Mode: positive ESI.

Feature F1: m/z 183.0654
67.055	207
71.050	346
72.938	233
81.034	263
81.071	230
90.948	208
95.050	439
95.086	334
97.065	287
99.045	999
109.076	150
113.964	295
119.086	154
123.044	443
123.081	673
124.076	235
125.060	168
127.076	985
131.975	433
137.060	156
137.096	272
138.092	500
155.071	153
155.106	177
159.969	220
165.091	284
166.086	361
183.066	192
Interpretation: Ion C9H11O4+, likely [M+H]+ of C9H10O4; structure open. Confidence 0.78. RT 8.0 min.
Annotated peaks: 183.066 C9H11O4+ (precursor); 155.071 C8H11O3+ loss of CO; 137.060 C8H9O2+ loss of CH2O2; 127.076 C7H11O2+ loss of C2O2; 125.060 C7H9O2+ loss of C2H2O2; 123.044 C7H7O2+ loss of C2H4O2; 99.045 C5H7O2+ loss of C4H4O2; 97.065 C6H9O+ loss of C3H2O3; 95.086 C7H11+ loss of C2O4; 95.050 C6H7O+ loss of C3H4O3; 81.071 C6H9+ loss of C3H2O4; 81.034 C5H5O+ loss of C4H6O3; 71.050 C4H7O+ loss of C5H4O3; 67.055 C5H7+ loss of C4H4O4

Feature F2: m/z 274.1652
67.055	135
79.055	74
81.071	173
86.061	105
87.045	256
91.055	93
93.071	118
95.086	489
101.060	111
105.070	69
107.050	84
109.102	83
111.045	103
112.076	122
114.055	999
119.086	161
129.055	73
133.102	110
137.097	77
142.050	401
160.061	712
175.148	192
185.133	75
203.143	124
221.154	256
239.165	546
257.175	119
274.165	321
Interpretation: Ion C13H24NO5+, likely [M+H]+ of C13H23NO5; structure open. Class: Carboxylic acids and derivatives. This scan alone may not settle the call. Confidence 0.86. RT 8.0 min.
Ranked candidates for C13H23NO5 [M+H]+: CCCCCC(=O)CC(NCCCC(=O)O)C(=O)O (in silico): 17%; other: 83%
Annotated peaks: 274.165 C13H24NO5+ (precursor); 160.061 C6H10NO4+ loss of C7H14O; 142.050 C6H8NO3+ loss of C7H16O2; 137.097 C9H13O+ loss of C4H11NO4; 133.102 C10H13+ loss of C3H11NO5; 129.055 C6H9O3+ loss of C7H15NO2; 119.086 C9H11+ loss of C4H13NO5; 114.055 C5H8NO2+ loss of C8H16O3; 112.076 C6H10NO+ loss of C7H14O4; 111.045 C6H7O2+ loss of C7H17NO3; 109.102 C8H13+ loss of C5H11NO5; 107.050 C7H7O+ loss of C6H17NO4; 105.070 C8H9+ loss of C5H15NO5; 101.060 C5H9O2+ loss of C8H15NO3; 95.086 C7H11+ loss of C6H13NO5; 93.071 C7H9+ loss of C6H15NO5; 91.055 C7H7+ loss of C6H17NO5; 87.045 C4H7O2+ loss of C9H17NO3; 86.061 C4H8NO+ loss of C9H16O4; 81.071 C6H9+ loss of C7H15NO5; 79.055 C6H7+ loss of C7H17NO5; 67.055 C5H7+

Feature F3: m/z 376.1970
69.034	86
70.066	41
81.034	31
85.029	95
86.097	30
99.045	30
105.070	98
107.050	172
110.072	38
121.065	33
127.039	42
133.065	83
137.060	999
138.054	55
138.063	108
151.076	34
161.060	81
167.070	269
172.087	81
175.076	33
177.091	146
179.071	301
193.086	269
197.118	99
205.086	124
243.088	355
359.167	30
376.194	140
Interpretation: Ion formula probably C17H30NO8+. Confidence 0.83. RT 7.6 min.
Ranked candidates for C17H26O8 [M+NH4]+: COc1cc(CCC(O)CC2OC(CO)C(O)C(O)C2O)ccc1O: 9%; COc1cc(CCC(C)O)ccc1OC1OC(CO)C(O)C(O)C1O: 5%; other: 86%
Annotated peaks: 376.194 C17H30NO8+ (precursor); 243.088 C11H15O6+ loss of C6H15NO2; 205.086 C12H13O3+ loss of C5H17NO5; 197.118 C11H17O3+ loss of C6H13NO5; 193.086 C11H13O3+ loss of C6H17NO5; 179.071 C10H11O3+ loss of C7H19NO5; 177.091 C11H13O2+ loss of C6H17NO6; 167.070 C9H11O3+; 161.060 C10H9O2+; 137.060 C8H9O2+; 133.065 C9H9O+; 127.039 C6H7O3+; 107.050 C7H7O+; 105.070 C8H9+; 85.029 C4H5O2+; 69.034 C4H5O+

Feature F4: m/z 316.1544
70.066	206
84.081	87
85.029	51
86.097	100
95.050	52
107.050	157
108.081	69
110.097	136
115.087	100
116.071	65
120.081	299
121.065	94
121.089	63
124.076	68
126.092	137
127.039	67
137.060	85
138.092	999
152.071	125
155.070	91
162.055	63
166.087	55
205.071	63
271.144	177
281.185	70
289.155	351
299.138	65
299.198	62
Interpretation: Ion formula C18H22NO4+; adduct and structure open. Confidence 1.00. RT 8.2 min.
Ranked candidates: Seneciphylline, C=C1CC(=CC)C(=O)OC2CCN3CC=C(COC(=O)C1(C)O)C23 as [M+H-H2O]+: 30%; COc1ccc(CCC(=O)NCCc2ccc(O)c(O)c2)cc1 as [M+H]+: 11%; C=C1C(=O)OCC2C=CN3CCC(OC(=O)C(=CC)C=C1C)C23 as [M+H]+ (in silico): 5%; n-dihydroferuloyltyramine, COc1cc(CCC(=O)NCCc2ccc(O)cc2)ccc1O as [M+H]+: 4%; other: 50%
Annotated peaks: 166.087 C9H12NO2+ loss of C9H10O2; 162.055 C9H8NO2+ loss of C9H14O2; 155.070 C8H11O3+ loss of C10H11NO; 152.071 C8H10NO2+ loss of C10H12O2; 138.092 C8H12NO+ loss of C10H10O3; 137.060 C8H9O2+ loss of C10H13NO2; 127.039 C6H7O3+ loss of C12H15NO; 126.092 C7H12NO+ loss of C11H10O3; 124.076 C7H10NO+ loss of C11H12O3; 121.065 C8H9O+ loss of C10H13NO3; 120.081 C8H10N+ loss of C10H12O4; 116.071 C5H10NO2+; 110.097 C7H12N+; 108.081 C7H10N+; 107.050 C7H7O+; 95.050 C6H7O+; 86.097 C5H12N+; 85.029 C4H5O2+; 84.081 C5H10N+; 70.066 C4H8N+

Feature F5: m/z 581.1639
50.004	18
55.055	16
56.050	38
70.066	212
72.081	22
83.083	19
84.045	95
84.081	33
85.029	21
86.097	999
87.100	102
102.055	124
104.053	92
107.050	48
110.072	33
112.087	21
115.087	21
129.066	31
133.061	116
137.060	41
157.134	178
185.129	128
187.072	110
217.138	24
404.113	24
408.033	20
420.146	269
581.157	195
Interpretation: Low-mass fragments fit 157.134 C8H17N2O+, 102.055 C4H8NO2+, 86.097 C5H12N+, 84.045 C4H6NO+, 70.066 C4H8N+. RT 7.7 min.

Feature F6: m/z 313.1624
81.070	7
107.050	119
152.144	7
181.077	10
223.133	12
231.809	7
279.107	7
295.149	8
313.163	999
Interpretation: Low-mass fragments fit 152.144 C10H18N+, 107.050 C7H7O+, 81.070 C6H9+. Tentative formulas, best first: C20H25OS+, score 0.27. RT 7.6 min.

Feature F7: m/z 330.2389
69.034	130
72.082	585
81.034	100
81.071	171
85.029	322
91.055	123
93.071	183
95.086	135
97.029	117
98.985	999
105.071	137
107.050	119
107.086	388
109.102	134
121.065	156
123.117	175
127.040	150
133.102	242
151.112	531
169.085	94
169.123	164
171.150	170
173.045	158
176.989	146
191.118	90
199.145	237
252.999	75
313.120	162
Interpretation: Ion C16H32N3O4+, likely [M+H]+ of C16H31N3O4; structure open. This scan alone may not settle the call. Confidence 0.92. RT 8.2 min.
Ranked candidates for C16H31N3O4 [M+H]+: Val-Val-Leu, CC(C)CC(NC(=O)C(NC(=O)C(N)C(C)C)C(C)C)C(=O)O: 8%; Val-Val-Ile, CCC(C)C(NC(=O)C(NC(=O)C(N)C(C)C)C(C)C)C(=O)O: 7%; other: 85%
Annotated peaks: 199.145 C10H19N2O2+ loss of C6H13NO2; 171.150 C9H19N2O+ loss of C7H13NO3; 169.123 C10H17O2+ loss of C6H15N3O2; 151.112 C10H15O+ loss of C6H17N3O3; 133.102 C10H13+ loss of C6H19N3O4; 127.040 C6H7O3+; 123.117 C9H15+; 121.065 C8H9O+; 109.102 C8H13+; 107.086 C8H11+; 107.050 C7H7O+; 105.071 C8H9+; 97.029 C5H5O2+; 95.086 C7H11+; 93.071 C7H9+; 91.055 C7H7+; 85.029 C4H5O2+; 81.071 C6H9+; 81.034 C5H5O+; 72.082 C4H10N+; 69.034 C4H5O+

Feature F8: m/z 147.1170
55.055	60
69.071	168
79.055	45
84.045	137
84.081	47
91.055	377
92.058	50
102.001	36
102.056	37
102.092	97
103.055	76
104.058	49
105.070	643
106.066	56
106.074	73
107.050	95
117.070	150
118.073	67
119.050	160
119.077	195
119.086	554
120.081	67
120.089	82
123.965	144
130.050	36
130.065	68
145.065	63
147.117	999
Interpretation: Precursor loses C2H4 to 119.086, C3H6 to 105.070, C4H8 to 91.055, C6H6 to 69.071. Low-mass fragments fit 119.086 C9H11+, 117.070 C9H9+, 105.070 C8H9+, 103.055 C8H7+, 91.055 C7H7+, 79.055 C6H7+. RT 7.9 min.

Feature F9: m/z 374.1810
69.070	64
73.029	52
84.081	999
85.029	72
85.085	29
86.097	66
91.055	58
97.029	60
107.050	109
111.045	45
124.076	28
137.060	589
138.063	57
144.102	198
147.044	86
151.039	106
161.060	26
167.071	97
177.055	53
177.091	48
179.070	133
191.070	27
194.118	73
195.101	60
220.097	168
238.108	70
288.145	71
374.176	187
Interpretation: Ion formula probably C17H28NO8+. Confidence 0.60. RT 8.2 min.
Annotated peaks: 288.145 C13H22NO6+ loss of C4H6O2; 238.108 C12H16NO4+ loss of C5H12O4; 195.101 C11H15O3+ loss of C6H13NO5; 194.118 C11H16NO2+ loss of C6H12O6; 179.070 C10H11O3+ loss of C7H17NO5; 177.091 C11H13O2+ loss of C6H15NO6; 177.055 C10H9O3+ loss of C7H19NO5; 167.071 C9H11O3+; 151.039 C8H7O3+; 147.044 C9H7O2+; 144.102 C7H14NO2+; 137.060 C8H9O2+; 111.045 C6H7O2+; 107.050 C7H7O+; 97.029 C5H5O2+; 91.055 C7H7+; 86.097 C5H12N+; 85.029 C4H5O2+; 84.081 C5H10N+; 73.029 C3H5O2+; 69.070 C5H9+

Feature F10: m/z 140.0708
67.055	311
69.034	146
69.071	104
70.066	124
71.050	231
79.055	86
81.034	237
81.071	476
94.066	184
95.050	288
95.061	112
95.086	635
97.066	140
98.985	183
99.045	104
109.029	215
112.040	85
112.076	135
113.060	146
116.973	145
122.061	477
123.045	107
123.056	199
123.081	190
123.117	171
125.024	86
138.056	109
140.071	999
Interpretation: Ion formula C7H10NO2+; adduct and structure open. Confidence 0.99. RT 7.7 min.
Annotated peaks: 140.071 C7H10NO2+ (precursor); 123.045 C7H7O2+ loss of NH3; 122.061 C7H8NO+ loss of H2O; 113.060 C6H9O2+ loss of HCN; 112.076 C6H10NO+ loss of CO; 112.040 C5H6NO2+ loss of C2H4; 109.029 C6H5O2+ loss of CH5N; 99.045 C5H7O2+ loss of C2H3N; 97.066 C6H9O+ loss of HNCO; 95.050 C6H7O+ loss of CH3NO; 94.066 C6H8N+ loss of CH2O2; 81.071 C6H9+ loss of CHNO2; 81.034 C5H5O+ loss of C2H5NO; 79.055 C6H7+ loss of CH3NO2; 71.050 C4H7O+ loss of C3H3NO; 70.066 C4H8N+ loss of C3H2O2; 69.071 C5H9+ loss of C2HNO2; 69.034 C4H5O+ loss of C3H5NO; 67.055 C5H7+ loss of C2H3NO2

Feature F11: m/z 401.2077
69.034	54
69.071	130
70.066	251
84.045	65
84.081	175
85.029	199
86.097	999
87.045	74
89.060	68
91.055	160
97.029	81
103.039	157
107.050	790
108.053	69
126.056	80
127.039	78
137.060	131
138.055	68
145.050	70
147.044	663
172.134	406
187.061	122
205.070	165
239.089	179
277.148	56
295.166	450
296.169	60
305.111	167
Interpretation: Ion C22H29N2O5+, likely [M+H]+ of C22H28N2O5; structure open. Class: Carboxylic acids and derivatives. Confidence 0.89. RT 7.7 min.
Annotated peaks: 295.166 C15H23N2O4+ loss of C7H6O; 187.061 C8H11O5+; 172.134 C9H18NO2+; 147.044 C9H7O2+; 145.050 C6H9O4+; 138.055 C7H8NO2+; 137.060 C8H9O2+; 127.039 C6H7O3+; 126.056 C6H8NO2+; 107.050 C7H7O+; 103.039 C4H7O3+; 97.029 C5H5O2+; 91.055 C7H7+; 87.045 C4H7O2+; 86.097 C5H12N+; 85.029 C4H5O2+; 84.081 C5H10N+; 84.045 C4H6NO+; 70.066 C4H8N+; 69.071 C5H9+; 69.034 C4H5O+

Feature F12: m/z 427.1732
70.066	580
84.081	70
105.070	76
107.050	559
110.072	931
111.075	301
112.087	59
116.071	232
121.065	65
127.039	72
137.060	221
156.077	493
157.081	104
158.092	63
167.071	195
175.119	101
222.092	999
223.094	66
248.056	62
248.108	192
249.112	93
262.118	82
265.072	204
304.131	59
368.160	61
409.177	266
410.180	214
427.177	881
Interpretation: Low-mass fragments fit 156.077 C6H10N3O2+, 127.039 C6H7O3+, 121.065 C8H9O+, 116.071 C5H10NO2+, 110.072 C5H8N3+, 107.050 C7H7O+, 105.070 C8H9+, 84.081 C5H10N+, 70.066 C4H8N+. RT 8.1 min.

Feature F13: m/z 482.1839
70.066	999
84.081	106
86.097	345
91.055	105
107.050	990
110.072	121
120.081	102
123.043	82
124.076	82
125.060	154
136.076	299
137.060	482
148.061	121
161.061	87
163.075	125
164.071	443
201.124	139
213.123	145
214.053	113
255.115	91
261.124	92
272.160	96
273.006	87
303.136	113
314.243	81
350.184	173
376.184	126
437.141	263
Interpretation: Low-mass fragments fit 148.061 C5H10NO4+, 136.076 C8H10NO+, 125.060 C7H9O2+, 124.076 C7H10NO+, 120.081 C8H10N+, 110.072 C5H8N3+, 107.050 C7H7O+, 91.055 C7H7+, 86.097 C5H12N+, 84.081 C5H10N+. RT 7.9 min.

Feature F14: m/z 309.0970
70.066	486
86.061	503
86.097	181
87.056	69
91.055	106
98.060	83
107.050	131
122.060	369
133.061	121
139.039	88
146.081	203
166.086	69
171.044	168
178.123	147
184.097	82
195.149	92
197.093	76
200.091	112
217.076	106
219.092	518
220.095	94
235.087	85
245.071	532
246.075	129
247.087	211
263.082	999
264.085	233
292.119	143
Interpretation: Low-mass fragments fit 146.081 C6H12NO3+, 122.060 C7H8NO+, 107.050 C7H7O+, 98.060 C5H8NO+, 91.055 C7H7+, 87.056 C3H7N2O+, 86.097 C5H12N+, 86.061 C4H8NO+, 70.066 C4H8N+. RT 7.9 min.

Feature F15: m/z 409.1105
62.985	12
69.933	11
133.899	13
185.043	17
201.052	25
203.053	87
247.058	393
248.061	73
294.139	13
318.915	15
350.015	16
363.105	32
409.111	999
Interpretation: Ion C17H22NaO10+, likely [M+Na]+ of C17H22O10; structure open. This ion alone may not settle the call. Confidence 0.72. RT 7.9 min.
Annotated peaks: 409.111 C17H22NaO10+ (precursor); 247.058 C11H12NaO5+ loss of C6H10O5; 203.053 C6H12NaO6+; 185.043 C6H10NaO5+

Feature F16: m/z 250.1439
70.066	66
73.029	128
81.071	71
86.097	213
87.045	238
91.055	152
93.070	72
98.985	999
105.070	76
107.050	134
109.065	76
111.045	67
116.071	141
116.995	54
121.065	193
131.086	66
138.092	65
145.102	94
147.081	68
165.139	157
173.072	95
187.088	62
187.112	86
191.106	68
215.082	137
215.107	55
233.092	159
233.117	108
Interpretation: Ion formula probably C14H20NO3+. RT 7.8 min.

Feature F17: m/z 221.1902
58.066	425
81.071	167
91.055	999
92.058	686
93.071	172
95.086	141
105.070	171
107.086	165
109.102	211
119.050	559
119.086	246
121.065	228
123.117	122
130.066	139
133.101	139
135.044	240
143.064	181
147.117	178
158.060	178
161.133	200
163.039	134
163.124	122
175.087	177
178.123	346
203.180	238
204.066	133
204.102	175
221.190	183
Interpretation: Ion C15H25O+, likely [M+H]+ of C15H24O; structure open. RT 7.9 min.

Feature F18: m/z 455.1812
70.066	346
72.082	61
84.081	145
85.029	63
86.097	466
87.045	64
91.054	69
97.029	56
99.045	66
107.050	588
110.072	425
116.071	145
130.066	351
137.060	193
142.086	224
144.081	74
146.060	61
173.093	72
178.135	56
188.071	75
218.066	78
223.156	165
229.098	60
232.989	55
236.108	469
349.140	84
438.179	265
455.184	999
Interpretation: Ion formula probably C24H27N2O7+. This ion alone may not settle the call. Confidence 0.67. RT 7.9 min.
Annotated peaks: 455.184 C24H27N2O7+ (precursor); 349.140 C17H21N2O6+ loss of C7H6O; 236.108 C16H14NO+; 229.098 C13H13N2O2+; 188.071 C11H10NO2+; 173.093 C7H13N2O3+; 146.060 C9H8NO+; 144.081 C10H10N+; 142.086 C7H12NO2+; 137.060 C8H9O2+; 130.066 C9H8N+; 116.071 C5H10NO2+; 107.050 C7H7O+; 99.045 C5H7O2+; 97.029 C5H5O2+; 91.054 C7H7+; 87.045 C4H7O2+; 86.097 C5H12N+; 85.029 C4H5O2+; 84.081 C5H10N+; 72.082 C4H10N+; 70.066 C4H8N+

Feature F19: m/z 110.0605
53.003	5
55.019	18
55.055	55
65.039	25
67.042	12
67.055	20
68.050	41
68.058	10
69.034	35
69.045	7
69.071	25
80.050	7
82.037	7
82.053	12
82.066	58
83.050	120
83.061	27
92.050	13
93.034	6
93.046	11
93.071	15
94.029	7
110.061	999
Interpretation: Ion C6H8NO+, likely [M+H]+ of C6H7NO; structure open. Confidence 0.71. RT 8.0 min.
Annotated peaks: 110.061 C6H8NO+ (precursor); 94.029 C5H4NO+ loss of CH4; 93.034 C6H5O+ loss of NH3; 92.050 C6H6N+ loss of H2O; 83.050 C5H7O+ loss of HCN; 82.066 C5H8N+ loss of CO; 80.050 C5H6N+ loss of CH2O; 69.034 C4H5O+ loss of C2H3N; 68.050 C4H6N+ loss of C2H2O; 67.055 C5H7+ loss of HNCO; 65.039 C5H5+ loss of CH3NO; 55.055 C4H7+ loss of C2HNO; 55.019 C3H3O+ loss of C3H5N; 53.003 C3HO+ loss of C3H7N

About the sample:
Organism or sample type: Cyrtopodium glutiniferum
Acquired on: Q Exactive Plus
Preparation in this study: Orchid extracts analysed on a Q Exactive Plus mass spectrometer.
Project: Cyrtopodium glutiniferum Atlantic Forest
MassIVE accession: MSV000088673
